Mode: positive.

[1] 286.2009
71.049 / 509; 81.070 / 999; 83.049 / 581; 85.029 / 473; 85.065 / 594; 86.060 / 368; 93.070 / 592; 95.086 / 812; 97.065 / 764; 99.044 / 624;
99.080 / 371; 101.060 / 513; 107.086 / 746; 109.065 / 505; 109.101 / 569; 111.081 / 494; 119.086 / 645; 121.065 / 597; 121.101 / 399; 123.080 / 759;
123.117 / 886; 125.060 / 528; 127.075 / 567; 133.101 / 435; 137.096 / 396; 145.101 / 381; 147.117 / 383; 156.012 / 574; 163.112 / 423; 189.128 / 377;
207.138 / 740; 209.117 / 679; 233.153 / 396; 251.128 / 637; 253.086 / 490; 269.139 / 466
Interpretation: Best ion formula, uncertain: C15H28NO4+. Observed at 2.9 min.
Peak assignments: 71.049 C4H7O+ | 81.070 C6H9+ | 83.049 C5H7O+ | 85.029 C4H5O2+ | 85.065 C5H9O+ | 93.070 C7H9+ | 95.086 C7H11+ | 97.065 C6H9O+ | 99.044 C5H7O2+ | 99.080 C6H11O+ | 101.060 C5H9O2+ | 107.086 C8H11+ | 109.065 C7H9O+ | 109.101 C8H13+ | 111.081 C7H11O+ | 119.086 C9H11+ | 121.065 C8H9O+ | 123.117 C9H15+ | 125.060 C7H9O2+ | 127.075 C7H11O2+ | 137.096 C9H13O+ | 145.101 C11H13+ | 147.117 C11H15+ | 189.128 C13H17O+ | 207.138 C13H19O2+ | 209.117 C12H17O3+ | 233.153 C15H21O2+

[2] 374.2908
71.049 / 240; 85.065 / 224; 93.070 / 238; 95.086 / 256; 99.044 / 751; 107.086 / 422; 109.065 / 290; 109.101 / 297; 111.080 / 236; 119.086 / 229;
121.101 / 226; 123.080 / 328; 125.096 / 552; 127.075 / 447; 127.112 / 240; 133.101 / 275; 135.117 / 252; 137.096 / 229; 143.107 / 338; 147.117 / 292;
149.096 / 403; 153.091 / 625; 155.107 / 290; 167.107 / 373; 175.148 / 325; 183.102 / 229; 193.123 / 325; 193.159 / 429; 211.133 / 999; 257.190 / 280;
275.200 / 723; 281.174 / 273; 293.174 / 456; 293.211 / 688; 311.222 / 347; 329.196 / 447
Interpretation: Best ion formula, uncertain: C20H40NO5+. The call may need more than this one scan. Observed at 2.9 min.
Peak assignments: 71.049 C4H7O+ | 85.065 C5H9O+ | 93.070 C7H9+ | 95.086 C7H11+ | 99.044 C5H7O2+ | 107.086 C8H11+ | 109.065 C7H9O+ | 109.101 C8H13+ | 111.080 C7H11O+ | 119.086 C9H11+ | 127.075 C7H11O2+ | 127.112 C8H15O+ | 135.117 C10H15+ | 137.096 C9H13O+ | 143.107 C8H15O2+ | 147.117 C11H15+ | 149.096 C10H13O+ | 153.091 C9H13O2+ | 155.107 C9H15O2+ | 167.107 C10H15O2+ | 175.148 C13H19+ | 183.102 C10H15O3+ | 193.123 C12H17O2+ | 193.159 C13H21O+ | 257.190 C18H25O+ | 275.200 C18H27O2+ | 293.211 C18H29O3+ | 311.222 C18H31O4+

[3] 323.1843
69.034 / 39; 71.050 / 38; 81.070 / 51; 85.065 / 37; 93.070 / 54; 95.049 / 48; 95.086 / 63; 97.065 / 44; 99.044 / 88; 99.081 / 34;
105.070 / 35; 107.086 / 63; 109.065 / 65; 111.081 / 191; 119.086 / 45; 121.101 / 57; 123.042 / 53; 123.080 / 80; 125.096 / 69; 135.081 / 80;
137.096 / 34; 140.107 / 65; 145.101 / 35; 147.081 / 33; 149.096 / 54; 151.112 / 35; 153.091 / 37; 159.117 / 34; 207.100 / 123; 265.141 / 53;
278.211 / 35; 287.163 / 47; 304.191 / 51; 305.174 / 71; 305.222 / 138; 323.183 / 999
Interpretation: Composition C18H27O5+; not identified further. This scan alone may not settle the call. Observed at 3.0 min.
Peak assignments: 69.034 C4H5O+ | 71.050 C4H7O+ | 81.070 C6H9+ | 85.065 C5H9O+ | 93.070 C7H9+ | 95.049 C6H7O+ | 95.086 C7H11+ | 97.065 C6H9O+ | 99.044 C5H7O2+ | 99.081 C6H11O+ | 105.070 C8H9+ | 107.086 C8H11+ | 109.065 C7H9O+ | 111.081 C7H11O+ | 119.086 C9H11+ | 135.081 C9H11O+ | 137.096 C9H13O+ | 145.101 C11H13+ | 147.081 C10H11O+ | 149.096 C10H13O+ | 151.112 C10H15O+ | 153.091 C9H13O2+ | 159.117 C12H15+ | 287.163 C18H23O3+ | 305.174 C18H25O4+ | 323.183 C18H27O5+ precursor

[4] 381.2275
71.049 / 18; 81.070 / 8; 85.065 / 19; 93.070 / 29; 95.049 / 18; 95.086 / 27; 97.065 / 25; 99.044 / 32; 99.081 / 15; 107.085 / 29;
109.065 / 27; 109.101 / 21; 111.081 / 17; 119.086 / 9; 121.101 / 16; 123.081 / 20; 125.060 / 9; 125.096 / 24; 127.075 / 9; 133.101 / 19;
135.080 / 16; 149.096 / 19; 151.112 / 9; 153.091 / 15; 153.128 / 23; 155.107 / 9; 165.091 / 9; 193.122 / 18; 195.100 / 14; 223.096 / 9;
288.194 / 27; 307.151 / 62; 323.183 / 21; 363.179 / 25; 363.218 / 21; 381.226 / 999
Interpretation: Best ion formula, uncertain: C21H33O6+. Observed at 3.0 min.
Peak assignments: 71.049 C4H7O+ | 81.070 C6H9+ | 85.065 C5H9O+ | 93.070 C7H9+ | 95.049 C6H7O+ | 95.086 C7H11+ | 97.065 C6H9O+ | 99.044 C5H7O2+ | 99.081 C6H11O+ | 107.085 C8H11+ | 109.065 C7H9O+ | 109.101 C8H13+ | 111.081 C7H11O+ | 119.086 C9H11+ | 125.060 C7H9O2+ | 127.075 C7H11O2+ | 135.080 C9H11O+ | 149.096 C10H13O+ | 151.112 C10H15O+ | 153.091 C9H13O2+ | 153.128 C10H17O+ | 155.107 C9H15O2+ | 165.091 C10H13O2+ | 193.122 C12H17O2+ | 223.096 C12H15O4+ | 363.218 C21H31O5+ | 381.226 C21H33O6+ precursor

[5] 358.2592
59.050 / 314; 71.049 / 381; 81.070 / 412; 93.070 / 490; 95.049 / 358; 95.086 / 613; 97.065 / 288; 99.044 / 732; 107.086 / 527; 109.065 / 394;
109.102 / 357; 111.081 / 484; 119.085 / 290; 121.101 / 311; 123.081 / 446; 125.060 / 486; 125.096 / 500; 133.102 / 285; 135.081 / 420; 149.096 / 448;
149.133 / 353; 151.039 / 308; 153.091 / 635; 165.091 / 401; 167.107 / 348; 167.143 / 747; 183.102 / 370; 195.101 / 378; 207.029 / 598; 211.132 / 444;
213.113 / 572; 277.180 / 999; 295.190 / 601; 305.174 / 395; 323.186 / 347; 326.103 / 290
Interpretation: Likely formula C19H32O5 ([M+NH4]+, ion C19H36NO5+). Observed at 3.0 min.
Peak assignments: 59.050 C3H7O+ | 71.049 C4H7O+ | 81.070 C6H9+ | 93.070 C7H9+ | 95.049 C6H7O+ | 95.086 C7H11+ | 97.065 C6H9O+ | 99.044 C5H7O2+ | 107.086 C8H11+ | 109.065 C7H9O+ | 109.102 C8H13+ | 111.081 C7H11O+ | 119.085 C9H11+ | 125.060 C7H9O2+ | 135.081 C9H11O+ | 149.096 C10H13O+ | 149.133 C11H17+ | 151.039 C8H7O3+ | 153.091 C9H13O2+ | 165.091 C10H13O2+ | 167.107 C10H15O2+ | 167.143 C11H19O+ | 183.102 C10H15O3+ | 195.101 C11H15O3+ | 211.132 C12H19O3+ | 213.113 C11H17O4+ | 277.180 C17H25O3+ | 295.190 C17H27O4+

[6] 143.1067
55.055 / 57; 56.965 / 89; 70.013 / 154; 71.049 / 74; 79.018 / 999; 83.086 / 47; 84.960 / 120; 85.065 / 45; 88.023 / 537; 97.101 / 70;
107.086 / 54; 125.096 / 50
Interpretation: Likely formula C8H14O2 ([M+H]+, ion C8H15O2+). Much of the strong signal is not assigned to this ion. Observed at 3.0 min.

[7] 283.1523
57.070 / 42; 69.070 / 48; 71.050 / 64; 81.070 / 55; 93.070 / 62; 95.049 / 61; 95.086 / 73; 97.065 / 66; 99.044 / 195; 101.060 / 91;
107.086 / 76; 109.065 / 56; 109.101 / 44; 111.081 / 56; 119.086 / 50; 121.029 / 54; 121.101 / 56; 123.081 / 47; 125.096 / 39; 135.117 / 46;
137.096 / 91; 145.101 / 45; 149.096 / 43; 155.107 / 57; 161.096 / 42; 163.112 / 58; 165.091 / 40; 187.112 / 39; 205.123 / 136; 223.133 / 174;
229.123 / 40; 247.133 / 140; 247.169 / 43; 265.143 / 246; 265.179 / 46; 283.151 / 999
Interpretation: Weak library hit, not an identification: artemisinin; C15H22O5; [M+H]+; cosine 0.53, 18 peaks. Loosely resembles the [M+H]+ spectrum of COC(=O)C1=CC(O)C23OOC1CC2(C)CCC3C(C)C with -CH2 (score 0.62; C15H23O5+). Formula candidates: C15H23O5+, score 0.87. Under C15H23O5+: peaks explained: 265.143 C15H21O4+, 247.133 C15H19O3+, 229.123 C15H17O2+, 223.133 C13H19O3+, 205.123 C13H17O2+, 187.112 C13H15O+, 165.091 C10H13O2+, 163.112 C11H15O+, 161.096 C11H13O+, 155.107 C9H15O2+, 149.096 C10H13O+, 145.101 C11H13+, 137.096 C9H13O+, 135.117 C10H15+, 121.029 C7H5O2+, 119.086 C9H11+, 111.081 C7H11O+, 109.101 C8H13+, 109.065 C7H9O+, 107.086 C8H11+, 101.060 C5H9O2+, 99.044 C5H7O2+, 97.065 C6H9O+, 95.086 C7H11+, 95.049 C6H7O+, 93.070 C7H9+, 81.070 C6H9+, 71.050 C4H7O+, 69.070 C5H9+, 57.070 C4H9+. Losses from the precursor: H2O to 265.143. Observed at 3.0 min.

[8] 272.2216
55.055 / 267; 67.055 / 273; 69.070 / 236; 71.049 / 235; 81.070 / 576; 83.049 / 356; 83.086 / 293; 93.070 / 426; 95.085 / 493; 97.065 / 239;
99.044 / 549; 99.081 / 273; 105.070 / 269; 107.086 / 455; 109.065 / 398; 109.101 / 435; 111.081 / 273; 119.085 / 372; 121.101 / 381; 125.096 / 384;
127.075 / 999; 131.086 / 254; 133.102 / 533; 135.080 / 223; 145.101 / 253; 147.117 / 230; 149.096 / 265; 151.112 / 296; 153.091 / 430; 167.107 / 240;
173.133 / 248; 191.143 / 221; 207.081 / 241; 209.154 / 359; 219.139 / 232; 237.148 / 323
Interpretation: Likely formula C15H26O3 ([M+NH4]+, ion C15H30NO3+). Observed at 3.0 min.
Peak assignments: 55.055 C4H7+ | 67.055 C5H7+ | 69.070 C5H9+ | 71.049 C4H7O+ | 81.070 C6H9+ | 83.049 C5H7O+ | 83.086 C6H11+ | 93.070 C7H9+ | 95.085 C7H11+ | 97.065 C6H9O+ | 99.044 C5H7O2+ | 99.081 C6H11O+ | 105.070 C8H9+ | 107.086 C8H11+ | 109.065 C7H9O+ | 109.101 C8H13+ | 111.081 C7H11O+ | 119.085 C9H11+ | 127.075 C7H11O2+ | 131.086 C10H11+ | 135.080 C9H11O+ | 145.101 C11H13+ | 147.117 C11H15+ | 149.096 C10H13O+ | 173.133 C13H17+ | 191.143 C13H19O+ | 209.154 C13H21O2+

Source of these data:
Source: Homo sapiens
MS platform: Q Exactive
Preparation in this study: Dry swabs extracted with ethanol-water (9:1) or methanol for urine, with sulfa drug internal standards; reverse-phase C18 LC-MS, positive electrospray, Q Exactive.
Extract: ethanol-water (9:1)
Material: anal region
Method: C18 positive ESI, Q Exactive
Clinical group: healthy
Title: Amerindians UrbanizationGradient
